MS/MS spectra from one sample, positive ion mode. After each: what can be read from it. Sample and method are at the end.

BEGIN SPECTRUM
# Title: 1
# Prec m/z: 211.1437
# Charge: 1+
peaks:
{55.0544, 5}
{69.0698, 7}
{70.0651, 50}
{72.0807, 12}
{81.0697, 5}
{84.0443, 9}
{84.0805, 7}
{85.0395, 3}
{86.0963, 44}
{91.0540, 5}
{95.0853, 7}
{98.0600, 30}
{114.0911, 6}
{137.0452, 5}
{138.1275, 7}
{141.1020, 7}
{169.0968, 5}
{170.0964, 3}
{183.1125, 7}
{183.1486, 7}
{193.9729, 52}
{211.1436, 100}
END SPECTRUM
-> Composition C11H19N2O2+; not identified further. Estimated probability 1.00. RT = 3.6 min.
Annotated peaks: 211.1436: C11H19N2O2+ precursor | 183.1486: C10H19N2O+ loss of CO | 183.1125: C9H15N2O2+ loss of C2H4 | 169.0968: C8H13N2O2+ loss of C3H6 | 141.1020: C7H13N2O+ loss of C4H6O | 138.1275: C9H16N+ loss of C2H3NO2 | 114.0911: C6H12NO+ loss of C5H7NO | 98.0600: C5H8NO+ | 95.0853: C7H11+ | 91.0540: C7H7+ | 86.0963: C5H12N+ | 85.0395: C3H5N2O+ | 84.0805: C5H10N+ | 84.0443: C4H6NO+ | 81.0697: C6H9+ | 72.0807: C4H10N+ | 70.0651: C4H8N+ | 69.0698: C5H9+ | 55.0544: C4H7+

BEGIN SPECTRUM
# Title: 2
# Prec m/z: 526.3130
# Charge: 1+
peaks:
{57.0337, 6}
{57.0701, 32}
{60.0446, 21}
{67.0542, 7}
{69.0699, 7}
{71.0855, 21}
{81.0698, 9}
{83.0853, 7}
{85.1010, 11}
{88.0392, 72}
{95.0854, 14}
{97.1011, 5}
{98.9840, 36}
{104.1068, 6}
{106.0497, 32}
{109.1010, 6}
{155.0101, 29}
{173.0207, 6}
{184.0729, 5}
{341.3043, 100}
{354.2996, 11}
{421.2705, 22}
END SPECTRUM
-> Tentatively the lipid LPS 18:0 (C24H48NO9P, [M+H]+). Estimated probability 0.70. RT = 3.6 min.
Annotated peaks: 421.2705: C21H42O6P+ | 354.2996: C21H40NO3+ | 341.3043: C21H41O3+ | 184.0729: C5H15NO4P+ | 173.0207: C3H10O6P+ | 155.0101: C3H8O5P+ | 109.1010: C8H13+ | 106.0497: C3H8NO3+ | 104.1068: C5H14NO+ | 98.9840: H4O4P+ | 97.1011: C7H13+ | 95.0854: C7H11+ | 88.0392: C3H6NO2+ | 85.1010: C6H13+ | 83.0853: C6H11+ | 81.0698: C6H9+ | 71.0855: C5H11+ | 69.0699: C5H9+ | 67.0542: C5H7+ | 60.0446: C2H6NO+ | 57.0701: C4H9+ | 57.0337: C3H5O+

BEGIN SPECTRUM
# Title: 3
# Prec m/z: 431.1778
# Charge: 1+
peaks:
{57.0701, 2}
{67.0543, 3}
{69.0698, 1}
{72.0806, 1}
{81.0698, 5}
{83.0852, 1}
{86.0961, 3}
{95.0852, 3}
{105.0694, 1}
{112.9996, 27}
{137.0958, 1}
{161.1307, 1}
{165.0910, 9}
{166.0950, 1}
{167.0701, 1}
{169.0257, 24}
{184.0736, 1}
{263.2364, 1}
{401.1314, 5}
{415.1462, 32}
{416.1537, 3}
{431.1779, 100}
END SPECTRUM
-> Tentatively CC(C)(C)c1ccc2oc(-c3ccc(-c4nc5cc(C(C)(C)C)ccc5o4)s3)nc2c1 (C26H26N2O2S, [M+H]+). Estimated probability 0.64. RT = 3.6 min.
Annotated peaks: 431.1779: C26H27N2O2S+ precursor | 415.1462: C25H23N2O2S+ loss of CH4 | 401.1314: C24H21N2O2S+ loss of C2H6 | 165.0910: C10H13O2+ | 95.0852: C7H11+ | 86.0961: C5H12N+ | 81.0698: C6H9+ | 69.0698: C5H9+ | 67.0543: C5H7+ | 57.0701: C4H9+
Possible structures for C26H26N2O2S [M+H]+ (probability): CC(C)(C)c1ccc2oc(-c3ccc(-c4nc5cc(C(C)(C)C)ccc5o4)s3)nc2c1 (0.64) | CC1(C)CCN2CCC(C)(C)c3c2c1cc1cc(-c2nc4ccccc4s2)c(=O)oc31 (0.05) | other (0.31)

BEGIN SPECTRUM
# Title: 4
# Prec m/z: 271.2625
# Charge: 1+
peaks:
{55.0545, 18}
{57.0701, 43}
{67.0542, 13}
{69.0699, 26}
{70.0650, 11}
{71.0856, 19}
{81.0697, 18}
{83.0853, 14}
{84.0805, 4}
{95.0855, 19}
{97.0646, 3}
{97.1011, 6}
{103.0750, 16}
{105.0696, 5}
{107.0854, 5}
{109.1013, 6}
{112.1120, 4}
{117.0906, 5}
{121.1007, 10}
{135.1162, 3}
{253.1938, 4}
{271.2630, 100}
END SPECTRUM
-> Fragments with one fitting formula: 117.0906 C6H13O2+, 103.0750 C5H11O2+, 97.1011 C7H13+, 83.0853 C6H11+, 71.0856 C5H11+, 70.0650 C4H8N+, 69.0699 C5H9+, 67.0542 C5H7+, 57.0701 C4H9+, 55.0545 C4H7+. Commonly read as 70.0650 (proline immonium), though other structures fit. No confident formula. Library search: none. RT = 3.6 min

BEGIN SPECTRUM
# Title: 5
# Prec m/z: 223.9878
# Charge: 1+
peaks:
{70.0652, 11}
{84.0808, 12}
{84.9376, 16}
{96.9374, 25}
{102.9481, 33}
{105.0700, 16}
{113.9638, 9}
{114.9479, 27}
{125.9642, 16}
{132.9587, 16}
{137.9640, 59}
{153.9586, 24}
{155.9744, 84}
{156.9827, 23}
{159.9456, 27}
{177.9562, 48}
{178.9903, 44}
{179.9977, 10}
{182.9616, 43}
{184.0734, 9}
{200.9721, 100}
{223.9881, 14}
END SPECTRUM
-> Reads as inorganic or metal-containing ion. Estimated probability 0.80. RT = 3.6 min

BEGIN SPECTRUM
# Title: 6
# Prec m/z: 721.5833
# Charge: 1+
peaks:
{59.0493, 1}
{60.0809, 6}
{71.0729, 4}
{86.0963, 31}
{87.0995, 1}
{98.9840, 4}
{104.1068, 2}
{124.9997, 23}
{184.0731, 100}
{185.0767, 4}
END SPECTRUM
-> Candidate ion formulas, none certain: C39H82N2O7P+, score 0.79. If right, neutral C39H81N2O7P, [M+H]+. If C39H82N2O7P+: fragment formulas: 184.0731 C5H15NO4P+, 124.9997 C2H6O4P+, 86.0963 C5H12N+, 60.0809 C3H10N+. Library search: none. RT = 3.7 min

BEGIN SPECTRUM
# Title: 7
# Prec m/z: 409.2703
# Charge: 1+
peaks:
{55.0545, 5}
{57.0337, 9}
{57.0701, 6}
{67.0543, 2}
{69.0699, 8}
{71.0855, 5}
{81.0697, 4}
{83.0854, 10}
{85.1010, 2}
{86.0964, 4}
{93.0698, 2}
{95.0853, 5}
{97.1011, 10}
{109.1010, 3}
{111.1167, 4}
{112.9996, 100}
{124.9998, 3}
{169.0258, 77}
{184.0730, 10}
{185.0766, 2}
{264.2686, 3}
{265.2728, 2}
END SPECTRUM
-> Likely formula C20H41O6P ([M+H]+, ion C20H42O6P+). Estimated probability 0.90. RT = 3.7 min.
Annotated peaks: 169.0258: C4H10O5P+ | 112.9996: CH6O4P+ | 97.1011: C7H13+ | 95.0853: C7H11+ | 83.0854: C6H11+ | 81.0697: C6H9+ | 71.0855: C5H11+ | 69.0699: C5H9+ | 57.0701: C4H9+ | 57.0337: C3H5O+ | 55.0545: C4H7+
Possible structures for C20H41O6P [M+H]+ (probability): CCCCCCCCCCCCCCCC1OCC(COP(=O)(O)OC)O1 (in silico) (0.19) | other (0.81)

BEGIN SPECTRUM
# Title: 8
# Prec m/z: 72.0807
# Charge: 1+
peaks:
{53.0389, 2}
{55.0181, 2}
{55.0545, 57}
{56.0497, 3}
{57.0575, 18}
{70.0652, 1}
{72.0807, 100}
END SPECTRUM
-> Composition C4H10N+; not identified further. Estimated probability 1.00. RT = 3.9 min.
Annotated peaks: 72.0807: C4H10N+ precursor | 56.0497: C3H6N+ loss of CH4 | 55.0545: C4H7+ loss of NH3

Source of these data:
Species: Mus musculus
Mass spectrometer: Q Exactive
Sample metadata: distance from anus: 50 cm; setting: duodenum; material: small intestine tissue; time: 12 days post infection; treatment: uninfected control; health: healthy; method: C8 reverse phase, positive mode, Q Exactive ddMS2
Data set: Mice GIMap Small-Intestine Positive
